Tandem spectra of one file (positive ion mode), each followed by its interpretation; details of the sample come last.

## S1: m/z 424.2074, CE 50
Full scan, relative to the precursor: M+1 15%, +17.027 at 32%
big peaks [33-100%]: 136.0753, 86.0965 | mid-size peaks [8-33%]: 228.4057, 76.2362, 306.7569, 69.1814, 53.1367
Tentative composition C20H30N3O7+. Retention 7.9 min.
Possible structures for C20H29N3O7 [M+H]+ (probability): 0.31 Tyr-Leu-Glu, CC(C)CC(NC(=O)C(N)Cc1ccc(O)cc1)C(=O)NC(CCC(=O)O)C(=O)O; 0.04 Leu-Tyr-Glu, CC(C)CC(N)C(=O)NC(Cc1ccc(O)cc1)C(=O)NC(CCC(=O)O)C(=O)O; 0.65 none of these
Assigned peaks: 86.0965 C5H12N+; 136.0753 C8H10NO+

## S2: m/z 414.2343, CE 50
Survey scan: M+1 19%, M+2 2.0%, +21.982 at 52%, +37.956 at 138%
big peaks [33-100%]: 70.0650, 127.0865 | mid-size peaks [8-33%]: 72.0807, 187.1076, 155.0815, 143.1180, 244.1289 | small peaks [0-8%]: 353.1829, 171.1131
[M+H]+ of C18H31N5O6; a weak lead is CC(N)C(=O)NC(C(=O)NCC(=O)N1CCCC1C(=O)NC(C)C(=O)O)C(C)C or something close to it. Retention 7.9 min.
Possible structures for C18H31N5O6 [M+H]+ (probability): 0.39 CC(N)C(=O)NC(C(=O)NCC(=O)N1CCCC1C(=O)NC(C)C(=O)O)C(C)C; 0.03 CC(NC(=O)C1CCCN1C(=O)CNC(=O)C(C)NC(=O)C(N)C(C)C)C(=O)O (in silico); 0.58 none of these
Assigned peaks: 70.0650 C4H8N+; 72.0807 C4H10N+; 127.0865 C6H11N2O+; 143.1180 C7H15N2O+; 155.0815 C7H11N2O2+; 187.1076 C8H15N2O3+; 244.1289 C10H18N3O4+

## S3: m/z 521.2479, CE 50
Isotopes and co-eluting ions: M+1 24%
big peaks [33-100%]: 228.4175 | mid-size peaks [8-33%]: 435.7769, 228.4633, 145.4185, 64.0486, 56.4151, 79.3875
Composition C22H38KN6O6+; not identified further. This ion alone may not settle the call. Some main peaks are unassigned, so the spectrum may be mixed. Retention 7.8 min.

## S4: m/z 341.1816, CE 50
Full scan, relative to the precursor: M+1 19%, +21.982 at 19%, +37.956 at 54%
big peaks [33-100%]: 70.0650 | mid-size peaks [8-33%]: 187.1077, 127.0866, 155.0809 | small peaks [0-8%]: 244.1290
Likely CC(NC(=O)C1CCCN1C(=O)CNC(=O)C1CCCN1)C(=O)O or a close isomer (C15H24N4O5, [M+H]+). Retention 7.8 min.
Possible structures for C15H24N4O5 [M+H]+ (probability): 0.76 CC(NC(=O)C1CCCN1C(=O)CNC(=O)C1CCCN1)C(=O)O; 0.24 none of these
Assigned peaks: 70.0650 C4H8N+; 127.0866 C6H11N2O+; 155.0809 C7H11N2O2+; 187.1077 C8H15N2O3+; 244.1290 C10H18N3O4+ (loss of C5H7NO)

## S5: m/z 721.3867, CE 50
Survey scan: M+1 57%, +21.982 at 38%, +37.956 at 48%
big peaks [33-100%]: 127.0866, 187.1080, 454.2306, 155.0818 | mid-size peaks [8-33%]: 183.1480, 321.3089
Ion C33H53N8O10+, likely [M+H]+ of C33H52N8O10; structure open. A better scan would help confirm this. Retention 7.9 min.
Assigned peaks: 127.0866 C6H11N2O+; 155.0818 C7H11N2O2+; 187.1080 C8H15N2O3+; 321.3089 C13H37N8O+

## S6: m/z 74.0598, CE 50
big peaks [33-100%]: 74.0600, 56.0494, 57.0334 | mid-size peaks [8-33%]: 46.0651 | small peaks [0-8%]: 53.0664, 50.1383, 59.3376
Composition C3H8NO+; not identified further. Possibly formed in the source. Retention 7.8 min.
Assigned peaks: 46.0651 C2H8N+ (loss of CO); 56.0494 C3H6N+ (loss of H2O); 57.0334 C3H5O+ (loss of NH3); 74.0600 precursor

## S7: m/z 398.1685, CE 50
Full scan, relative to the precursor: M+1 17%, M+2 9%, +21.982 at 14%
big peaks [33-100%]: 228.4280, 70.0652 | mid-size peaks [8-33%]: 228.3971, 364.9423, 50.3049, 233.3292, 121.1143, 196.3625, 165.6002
Composition C16H29KN3O6+; not identified further. This ion alone may not settle the call. Some main peaks are unassigned, so the spectrum may be mixed. Retention 7.9 min.

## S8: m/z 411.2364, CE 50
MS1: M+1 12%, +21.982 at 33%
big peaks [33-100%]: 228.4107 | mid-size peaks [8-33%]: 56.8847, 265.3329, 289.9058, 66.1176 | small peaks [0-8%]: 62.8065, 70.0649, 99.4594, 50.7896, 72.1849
Composition C18H36KN4O4+; not identified further. This ion alone may not settle the call. Some main peaks are unassigned, so the spectrum may be mixed. Retention 7.8 min.

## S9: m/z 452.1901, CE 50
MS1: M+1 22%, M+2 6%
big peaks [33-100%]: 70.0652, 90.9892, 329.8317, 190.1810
[M+K]+ of C18H31N5O6; a weak lead is CC(N)C(=O)NC(C(=O)NCC(=O)N1CCCC1C(=O)NC(C)C(=O)O)C(C)C or something close to it. Class: Polypeptides. This ion alone may not settle the call. Retention 7.8 min.
Assigned peaks: 70.0652 C4H8N+

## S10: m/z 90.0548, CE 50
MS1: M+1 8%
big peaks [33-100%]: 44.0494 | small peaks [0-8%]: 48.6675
Composition C3H8NO2+; not identified further. A better scan would help confirm this. Retention 7.9 min.
Possible structures for C3H7NO2 [M+H]+ (probability): 0.10 Alanine, CC(N)C(=O)O; 0.05 beta-Alanine, NCCC(=O)O; 0.04 Sarcosine, CNCC(=O)O; 0.81 none of these
Assigned peaks: 44.0494 C2H6N+ (loss of CH2O2)

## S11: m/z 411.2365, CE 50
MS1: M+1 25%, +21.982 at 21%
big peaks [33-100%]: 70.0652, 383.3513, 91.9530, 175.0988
[M+K]+ of C18H36N4O4; a weak lead is Leu-Lys-Leu, CC(C)CC(N)C(=O)NC(CCCCN)C(=O)NC(CC(C)C)C(=O)O or something close to it. This ion alone may not settle the call. Retention 7.9 min.
Assigned peaks: 70.0652 C4H8N+; 175.0988 C11H13NO+•

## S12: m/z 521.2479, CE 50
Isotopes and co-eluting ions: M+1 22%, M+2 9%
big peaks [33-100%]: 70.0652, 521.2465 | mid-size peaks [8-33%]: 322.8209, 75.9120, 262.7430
Ion C22H38KN6O6+, likely [M+K]+ of C22H38N6O6; structure open. This ion alone may not settle the call. Retention 7.9 min.
Assigned peaks: 70.0652 C4H8N+; 521.2465 precursor

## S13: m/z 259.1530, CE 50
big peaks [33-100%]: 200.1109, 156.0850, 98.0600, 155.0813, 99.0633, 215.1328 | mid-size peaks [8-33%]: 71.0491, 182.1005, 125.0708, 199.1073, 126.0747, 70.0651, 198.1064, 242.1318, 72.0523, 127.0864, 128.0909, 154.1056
Fragments with one fitting formula: 127.0864 C6H11N2O+, 125.0708 C6H9N2O+, 98.0600 C5H8NO+, 71.0491 C4H7O+, 70.0651 C4H8N+. Possible markers: 70.0651 (proline immonium). The spectrum may be mixed. Retention 7.8 min.

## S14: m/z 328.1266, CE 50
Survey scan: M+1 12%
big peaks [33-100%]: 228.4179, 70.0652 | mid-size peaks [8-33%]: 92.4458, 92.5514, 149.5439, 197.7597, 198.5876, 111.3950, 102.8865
Composition C12H23KN3O5+; not identified further. This ion alone may not settle the call. Some main peaks are unassigned, so the spectrum may be mixed. Retention 7.9 min.

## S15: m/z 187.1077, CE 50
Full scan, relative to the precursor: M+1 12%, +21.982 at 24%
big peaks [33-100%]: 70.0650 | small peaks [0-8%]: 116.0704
Ion C8H15N2O3+, likely [M+H]+ of C8H14N2O3; structure open. Retention 7.9 min.
Possible structures for C8H14N2O3 [M+H]+ (probability): 0.32 Alanyl-proline, CC(N)C(=O)N1CCCC1C(=O)O; 0.68 none of these
Assigned peaks: 70.0650 C4H8N+; 116.0704 C5H10NO2+ (loss of C3H5NO)

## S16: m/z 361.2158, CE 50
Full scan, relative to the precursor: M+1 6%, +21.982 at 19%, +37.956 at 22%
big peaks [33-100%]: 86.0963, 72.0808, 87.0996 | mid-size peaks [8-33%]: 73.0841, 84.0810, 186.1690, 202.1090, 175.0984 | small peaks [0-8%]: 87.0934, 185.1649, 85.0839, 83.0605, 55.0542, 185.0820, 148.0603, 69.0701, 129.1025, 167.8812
Ion C16H30N3O6+, likely [M+H]+ of C16H29N3O6; structure open. The selected precursor is its M+1 isotope peak. Retention 7.9 min.

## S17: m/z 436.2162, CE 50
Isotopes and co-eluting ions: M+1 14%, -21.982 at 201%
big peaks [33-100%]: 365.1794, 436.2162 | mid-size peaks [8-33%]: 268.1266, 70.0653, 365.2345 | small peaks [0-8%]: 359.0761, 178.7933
Tentative composition C18H31N5NaO6+. Retention 7.9 min.
Assigned peaks: 70.0653 C4H8N+; 268.1266 C10H19N3NaO4+; 365.1794 C15H26N4NaO5+ (loss of C3H5NO); 436.2162 precursor

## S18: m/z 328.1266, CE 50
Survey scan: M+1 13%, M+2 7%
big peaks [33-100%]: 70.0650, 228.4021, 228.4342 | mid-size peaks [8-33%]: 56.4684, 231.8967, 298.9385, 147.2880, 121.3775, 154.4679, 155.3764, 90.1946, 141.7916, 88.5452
Composition C12H23KN3O5+; not identified further. This ion alone may not settle the call. Some main peaks are unassigned, so the spectrum may be mixed. Retention 7.8 min.

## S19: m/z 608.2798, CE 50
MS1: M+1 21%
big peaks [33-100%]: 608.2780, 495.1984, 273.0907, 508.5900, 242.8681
Ion C25H43KN7O8+, likely [M+K]+ of C25H43N7O8; structure open. This ion alone may not settle the call. Retention 7.9 min.
Assigned peaks: 273.0907 C19H13O2+; 608.2780 precursor

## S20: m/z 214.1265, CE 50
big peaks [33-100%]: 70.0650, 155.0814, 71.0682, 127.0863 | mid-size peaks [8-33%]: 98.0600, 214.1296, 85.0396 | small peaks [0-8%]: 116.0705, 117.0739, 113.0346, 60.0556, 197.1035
[M+H]+ of C10H16N2O3; a weak lead is Pro-Pro, O=C(O)C1CCCN1C(=O)C1CCCN1 or something close to it. The selected precursor is its M+1 isotope peak. The spectrum may be mixed. Retention 7.9 min.

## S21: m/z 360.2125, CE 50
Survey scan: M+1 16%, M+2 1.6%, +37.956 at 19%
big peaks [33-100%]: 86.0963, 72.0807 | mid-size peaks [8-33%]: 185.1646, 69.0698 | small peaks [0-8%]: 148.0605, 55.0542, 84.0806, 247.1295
[M+H]+ of C16H29N3O6; a weak lead is Ile-Val-Glu, CCC(C)C(N)C(=O)NC(C(=O)NC(CCC(=O)O)C(=O)O)C(C)C or something close to it. Retention 7.9 min.
Possible structures for C16H29N3O6 [M+H]+ (probability): 0.30 Ile-Val-Glu, CCC(C)C(N)C(=O)NC(C(=O)NC(CCC(=O)O)C(=O)O)C(C)C; 0.06 Leu-Val-Glu, CC(C)CC(N)C(=O)NC(C(=O)NC(CCC(=O)O)C(=O)O)C(C)C; 0.04 Val-Ile-Glu, CCC(C)C(NC(=O)C(N)C(C)C)C(=O)NC(CCC(=O)O)C(=O)O; 0.60 none of these
Assigned peaks: 69.0698 C5H9+; 72.0807 C4H10N+; 86.0963 C5H12N+; 148.0605 C5H10NO4+; 185.1646 C10H21N2O+

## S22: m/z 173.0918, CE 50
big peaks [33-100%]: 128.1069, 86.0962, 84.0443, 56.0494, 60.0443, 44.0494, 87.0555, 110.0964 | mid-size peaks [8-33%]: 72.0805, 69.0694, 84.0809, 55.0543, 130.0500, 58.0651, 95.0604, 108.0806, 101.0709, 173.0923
Composition C7H13N2O3+; not identified further. The spectrum may be mixed. Retention 7.8 min.
Assigned peaks: 44.0494 C2H6N+; 55.0543 C4H7+; 56.0494 C3H6N+; 58.0651 C3H8N+; 60.0443 C2H6NO+; 69.0694 C5H9+; 72.0805 C4H10N+; 84.0443 C4H6NO+ (loss of C3H7NO2); 84.0809 C5H10N+ (loss of C2H3NO3); 86.0962 C5H12N+ (loss of C2HNO3); 87.0555 C3H7N2O+ (loss of C4H6O2); 95.0604 C5H7N2+ (loss of C2H6O3); 101.0709 C4H9N2O+ (loss of C3H4O2); 130.0500 C5H8NO3+ (loss of C2H5N); 173.0923 precursor

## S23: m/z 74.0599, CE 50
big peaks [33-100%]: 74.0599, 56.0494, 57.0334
Composition C3H8NO+; not identified further. Possibly formed in the source. Retention 7.9 min.
Assigned peaks: 56.0494 C3H6N+ (loss of H2O); 57.0334 C3H5O+ (loss of NH3); 74.0599 precursor

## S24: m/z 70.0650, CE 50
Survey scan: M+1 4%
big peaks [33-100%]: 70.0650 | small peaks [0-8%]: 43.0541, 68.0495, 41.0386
Composition C4H8N+; not identified further. Possibly formed in the source. Retention 7.8 min.
Assigned peaks: 41.0386 C3H5+ (loss of CH3N); 43.0541 C3H7+ (loss of HCN); 70.0650 precursor

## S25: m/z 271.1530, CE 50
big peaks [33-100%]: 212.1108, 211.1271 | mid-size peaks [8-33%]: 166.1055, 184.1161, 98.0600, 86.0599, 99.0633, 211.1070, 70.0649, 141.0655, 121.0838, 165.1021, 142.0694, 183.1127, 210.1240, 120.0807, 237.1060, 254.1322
Fragments with one fitting formula: 165.1021 C9H13N2O+, 120.0807 C8H10N+, 98.0600 C5H8NO+, 86.0599 C4H8NO+, 70.0649 C4H8N+. The spectrum may be mixed. Retention 7.9 min.

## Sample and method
Organism or sample type: Escherichia coli
Instrument: Thermo Orbitrap Exploris 240
Sample metadata: material: culture supernatant; dose: 4x MIC; time: 4 h; strain: clinical isolate
Data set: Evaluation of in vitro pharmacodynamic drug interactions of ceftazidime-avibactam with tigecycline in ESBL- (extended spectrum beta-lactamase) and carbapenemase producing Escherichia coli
